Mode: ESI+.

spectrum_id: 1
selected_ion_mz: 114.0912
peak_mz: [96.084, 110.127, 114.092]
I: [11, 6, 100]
Best ion formula, uncertain: C6H12NO+. This scan alone may not settle the call. Eluted at 4.6 min.

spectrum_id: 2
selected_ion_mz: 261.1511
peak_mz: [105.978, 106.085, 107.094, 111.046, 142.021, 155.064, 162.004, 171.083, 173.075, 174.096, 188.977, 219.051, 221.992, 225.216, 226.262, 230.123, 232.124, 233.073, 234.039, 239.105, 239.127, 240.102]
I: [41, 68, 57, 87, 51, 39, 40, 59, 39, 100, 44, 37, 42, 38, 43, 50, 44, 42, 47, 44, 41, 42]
Low-mass fragments fit 106.085 C4H12NO2+. No confident formula. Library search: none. Eluted at 4.6 min.

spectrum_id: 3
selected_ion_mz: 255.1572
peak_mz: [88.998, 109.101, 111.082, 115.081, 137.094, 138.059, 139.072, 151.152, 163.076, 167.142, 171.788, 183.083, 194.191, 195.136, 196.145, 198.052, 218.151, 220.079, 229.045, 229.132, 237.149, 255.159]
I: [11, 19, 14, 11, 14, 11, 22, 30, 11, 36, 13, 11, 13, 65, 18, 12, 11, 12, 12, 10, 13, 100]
Best ion formula, uncertain: C14H23O4+. This scan alone may not settle the call. Eluted at 4.6 min.

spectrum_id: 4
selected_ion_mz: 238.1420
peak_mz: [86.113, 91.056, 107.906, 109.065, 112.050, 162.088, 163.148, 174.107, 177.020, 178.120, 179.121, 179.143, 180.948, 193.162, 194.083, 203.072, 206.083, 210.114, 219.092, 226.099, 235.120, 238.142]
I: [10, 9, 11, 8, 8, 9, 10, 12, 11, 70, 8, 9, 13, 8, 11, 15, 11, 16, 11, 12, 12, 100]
Best ion formula, uncertain: C13H20NO3+. This scan alone may not settle the call. Some main peaks are unassigned, so the spectrum may be mixed. Eluted at 4.6 min.

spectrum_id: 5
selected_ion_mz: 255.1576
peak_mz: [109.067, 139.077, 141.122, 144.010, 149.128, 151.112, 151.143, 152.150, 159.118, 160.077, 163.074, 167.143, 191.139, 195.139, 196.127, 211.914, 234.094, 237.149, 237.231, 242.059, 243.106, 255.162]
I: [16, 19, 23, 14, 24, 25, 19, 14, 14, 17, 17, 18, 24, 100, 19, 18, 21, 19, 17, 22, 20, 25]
Best ion formula, uncertain: C14H23O4+. This scan alone may not settle the call. Some main peaks are unassigned, so the spectrum may be mixed. Eluted at 4.7 min.

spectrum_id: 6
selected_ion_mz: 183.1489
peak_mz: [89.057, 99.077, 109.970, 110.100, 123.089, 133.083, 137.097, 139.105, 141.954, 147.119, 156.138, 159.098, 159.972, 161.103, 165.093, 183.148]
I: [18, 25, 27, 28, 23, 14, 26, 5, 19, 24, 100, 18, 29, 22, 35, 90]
Best ion formula, uncertain: C10H19N2O+. Eluted at 4.7 min.

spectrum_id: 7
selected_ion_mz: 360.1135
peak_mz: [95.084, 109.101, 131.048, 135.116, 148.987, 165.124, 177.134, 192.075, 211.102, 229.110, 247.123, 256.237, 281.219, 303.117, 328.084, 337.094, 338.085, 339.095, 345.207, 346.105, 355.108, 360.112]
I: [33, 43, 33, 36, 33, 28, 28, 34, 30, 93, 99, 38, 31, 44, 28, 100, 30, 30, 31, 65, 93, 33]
Low-mass fragments fit 135.116 C10H15+, 109.101 C8H13+. No confident formula. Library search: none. Eluted at 4.7 min.

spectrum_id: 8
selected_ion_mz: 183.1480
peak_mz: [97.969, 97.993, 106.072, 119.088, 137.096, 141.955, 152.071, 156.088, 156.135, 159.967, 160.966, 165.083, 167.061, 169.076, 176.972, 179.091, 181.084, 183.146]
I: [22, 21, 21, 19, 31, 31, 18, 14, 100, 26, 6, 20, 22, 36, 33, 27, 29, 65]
Low-mass fragments fit 137.096 C9H13O+. No confident formula. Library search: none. Eluted at 4.7 min.

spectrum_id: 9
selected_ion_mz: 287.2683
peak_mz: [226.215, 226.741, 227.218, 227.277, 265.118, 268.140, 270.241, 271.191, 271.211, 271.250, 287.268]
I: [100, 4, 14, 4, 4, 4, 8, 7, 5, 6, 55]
Ion C16H35N2O2+, likely [M+H]+ of C16H34N2O2; structure open. Eluted at 4.8 min.
Assigned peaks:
226.215: C14H28NO+
270.241: C16H32NO2+
287.268: C16H35N2O2+ (precursor)
Structure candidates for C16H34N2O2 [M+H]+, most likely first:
N-[2-(2-hydroxyethylamino)ethyl]dodecanamide, CCCCCCCCCCCC(=O)NCCNCCO 0.15
N-[2-(2-aminoethoxy)ethyl]dodecanamide, CCCCCCCCCCCC(=O)NCCOCCN 0.10
other 0.75

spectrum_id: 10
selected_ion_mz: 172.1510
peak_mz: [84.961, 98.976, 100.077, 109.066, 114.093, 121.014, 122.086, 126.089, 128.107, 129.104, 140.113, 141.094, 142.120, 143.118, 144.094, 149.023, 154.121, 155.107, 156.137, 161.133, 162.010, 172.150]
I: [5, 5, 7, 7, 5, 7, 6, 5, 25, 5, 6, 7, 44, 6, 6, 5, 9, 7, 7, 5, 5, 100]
No confident formula. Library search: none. Eluted at 4.8 min.

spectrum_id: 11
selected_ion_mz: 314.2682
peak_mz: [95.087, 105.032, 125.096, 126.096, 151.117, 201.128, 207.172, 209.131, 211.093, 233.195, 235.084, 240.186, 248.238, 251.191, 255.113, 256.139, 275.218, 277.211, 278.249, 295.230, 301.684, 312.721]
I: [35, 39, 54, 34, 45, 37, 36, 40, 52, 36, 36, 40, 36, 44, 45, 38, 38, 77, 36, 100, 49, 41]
Best ion formula, uncertain: C18H36NO3+. Some main peaks are unassigned, so the spectrum may be mixed. Eluted at 4.8 min.

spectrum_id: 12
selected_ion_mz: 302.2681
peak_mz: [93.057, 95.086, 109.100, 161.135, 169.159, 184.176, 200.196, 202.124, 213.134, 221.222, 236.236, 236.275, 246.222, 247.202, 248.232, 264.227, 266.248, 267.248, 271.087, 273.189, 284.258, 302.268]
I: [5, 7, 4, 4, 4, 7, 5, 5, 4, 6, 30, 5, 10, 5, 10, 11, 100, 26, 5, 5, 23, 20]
Best ion formula, uncertain: C17H36NO3+. This scan alone may not settle the call. Eluted at 4.9 min.
Assigned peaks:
95.086: C7H11+
109.100: C8H13+
169.159: C11H21O+
236.236: C16H30N+
266.248: C17H32NO+
284.258: C17H34NO2+
302.268: C17H36NO3+ (precursor)
Structure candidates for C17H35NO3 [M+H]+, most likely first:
2-dodecyl-5-(hydroxymethyl)pyrrolidine-3,4-diol, CCCCCCCCCCCCC1NC(CO)C(O)C1O 0.04
2-(hydroxymethyl)-6-undecylpiperidine-3,4-diol, CCCCCCCCCCCC1CC(O)C(O)C(CO)N1 0.03
2-dodecylpiperidine-3,4,5-triol, CCCCCCCCCCCCC1NCC(O)C(O)C1O 0.03
other 0.90

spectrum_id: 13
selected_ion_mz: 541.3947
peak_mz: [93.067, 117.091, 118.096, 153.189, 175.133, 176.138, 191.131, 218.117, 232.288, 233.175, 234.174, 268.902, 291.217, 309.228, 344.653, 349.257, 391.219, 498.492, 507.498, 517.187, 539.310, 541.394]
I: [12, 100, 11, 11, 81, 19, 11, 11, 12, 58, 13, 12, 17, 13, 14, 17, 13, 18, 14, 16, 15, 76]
Likely PPG (9), CC(O)COC(C)COC(C)COC(C)COC(C)COC(C)COC(C)COC(C)COC(C)CO (C27H56O10, [M+H]+). Eluted at 4.9 min.

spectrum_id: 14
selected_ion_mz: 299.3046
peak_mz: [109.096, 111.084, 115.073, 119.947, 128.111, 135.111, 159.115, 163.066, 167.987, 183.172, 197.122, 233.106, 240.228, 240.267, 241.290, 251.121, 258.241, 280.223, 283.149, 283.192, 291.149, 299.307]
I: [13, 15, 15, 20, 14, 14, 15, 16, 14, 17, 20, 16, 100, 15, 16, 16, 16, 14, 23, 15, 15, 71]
No confident formula. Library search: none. Eluted at 5.0 min.

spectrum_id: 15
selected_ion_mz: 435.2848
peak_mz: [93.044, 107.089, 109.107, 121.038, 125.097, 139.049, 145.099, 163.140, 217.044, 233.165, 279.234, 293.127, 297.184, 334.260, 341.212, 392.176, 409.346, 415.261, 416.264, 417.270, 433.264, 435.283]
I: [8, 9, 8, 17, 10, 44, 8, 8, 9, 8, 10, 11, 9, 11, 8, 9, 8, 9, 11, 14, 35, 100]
Best ion formula, uncertain: C24H39N2O5+. This scan alone may not settle the call. Eluted at 5.0 min.

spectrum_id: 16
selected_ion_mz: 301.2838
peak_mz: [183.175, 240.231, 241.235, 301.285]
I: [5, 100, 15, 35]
Likely lauramidopropyl dimethylamine oxide, CCCCCCCCCCCC(=O)NCCC[N+](C)(C)[O-] or a close isomer (C17H36N2O2, [M+H]+). Class: Fatty Acyls. This scan alone may not settle the call. Eluted at 5.0 min.
Assigned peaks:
183.175: C12H23O+
240.231: C15H30NO+
301.285: C17H37N2O2+ (precursor)
Structure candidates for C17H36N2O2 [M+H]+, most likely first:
lauramidopropyl dimethylamine oxide, CCCCCCCCCCCC(=O)NCCC[N+](C)(C)[O-] 0.71
other 0.29

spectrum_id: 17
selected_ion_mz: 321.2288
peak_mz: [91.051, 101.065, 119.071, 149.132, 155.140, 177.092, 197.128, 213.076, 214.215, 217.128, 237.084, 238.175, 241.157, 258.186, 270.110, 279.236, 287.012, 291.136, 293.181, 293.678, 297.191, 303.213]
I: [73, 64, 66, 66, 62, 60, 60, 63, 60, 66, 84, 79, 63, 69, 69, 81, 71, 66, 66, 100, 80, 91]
Best ion formula, uncertain: C16H33O6+. This scan alone may not settle the call. Some main peaks are unassigned, so the spectrum may be mixed. Eluted at 5.0 min.

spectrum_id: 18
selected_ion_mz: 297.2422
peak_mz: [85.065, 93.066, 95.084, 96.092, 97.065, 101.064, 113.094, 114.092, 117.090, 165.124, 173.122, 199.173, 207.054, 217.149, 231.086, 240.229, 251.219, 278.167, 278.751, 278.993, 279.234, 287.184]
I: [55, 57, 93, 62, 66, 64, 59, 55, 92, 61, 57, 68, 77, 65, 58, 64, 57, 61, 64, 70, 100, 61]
Ion formula C18H33O3+; adduct and structure open. Some main peaks are unassigned, so the spectrum may be mixed. Eluted at 5.0 min.

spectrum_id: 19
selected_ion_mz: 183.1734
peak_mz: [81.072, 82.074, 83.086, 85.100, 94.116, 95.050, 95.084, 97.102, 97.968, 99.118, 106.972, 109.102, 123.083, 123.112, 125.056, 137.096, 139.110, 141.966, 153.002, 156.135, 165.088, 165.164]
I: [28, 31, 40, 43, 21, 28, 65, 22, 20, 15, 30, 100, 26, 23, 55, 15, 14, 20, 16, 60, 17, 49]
Ion C12H23O+, likely [M+H]+ of C12H22O; structure open. Eluted at 5.1 min.

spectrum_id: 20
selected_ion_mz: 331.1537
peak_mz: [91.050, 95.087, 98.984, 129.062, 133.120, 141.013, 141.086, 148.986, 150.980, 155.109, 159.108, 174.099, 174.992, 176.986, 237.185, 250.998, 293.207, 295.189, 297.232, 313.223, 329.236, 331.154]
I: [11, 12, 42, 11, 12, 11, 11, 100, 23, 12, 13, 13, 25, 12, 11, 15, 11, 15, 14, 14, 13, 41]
Best ion formula, uncertain: C14H28NaO5S+. Another ion of the same compound would help confirm this. Some main peaks are unassigned, so the spectrum may be mixed. Eluted at 5.1 min.

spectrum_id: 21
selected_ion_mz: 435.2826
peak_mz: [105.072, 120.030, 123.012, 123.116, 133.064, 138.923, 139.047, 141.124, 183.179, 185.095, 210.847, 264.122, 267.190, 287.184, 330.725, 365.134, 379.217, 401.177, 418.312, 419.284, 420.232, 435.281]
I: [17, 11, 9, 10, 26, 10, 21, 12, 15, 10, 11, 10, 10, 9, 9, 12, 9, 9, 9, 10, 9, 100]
Best ion formula, uncertain: C24H39N2O5+. This scan alone may not settle the call. Eluted at 5.1 min.

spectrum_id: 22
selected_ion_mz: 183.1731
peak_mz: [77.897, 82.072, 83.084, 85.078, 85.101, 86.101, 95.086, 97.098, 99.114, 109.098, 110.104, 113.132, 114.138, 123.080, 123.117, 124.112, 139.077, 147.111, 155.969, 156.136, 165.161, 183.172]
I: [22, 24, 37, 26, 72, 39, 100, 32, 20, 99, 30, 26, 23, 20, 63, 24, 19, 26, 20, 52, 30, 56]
Low-mass fragments fit 124.112 C8H14N+, 123.117 C9H15+, 113.132 C8H17+, 95.086 C7H11+, 85.101 C6H13+. No confident formula. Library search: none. Eluted at 5.1 min.

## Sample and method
Organism or sample type: Homo sapiens
Acquired on: maXis
Material: skin swab, palm
Extract: ethanol-water (1:1)
Method: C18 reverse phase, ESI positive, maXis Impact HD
Clinical group: healthy
Project: Forensic study, swabs of hands and objects, 80 volunteers.
Tags: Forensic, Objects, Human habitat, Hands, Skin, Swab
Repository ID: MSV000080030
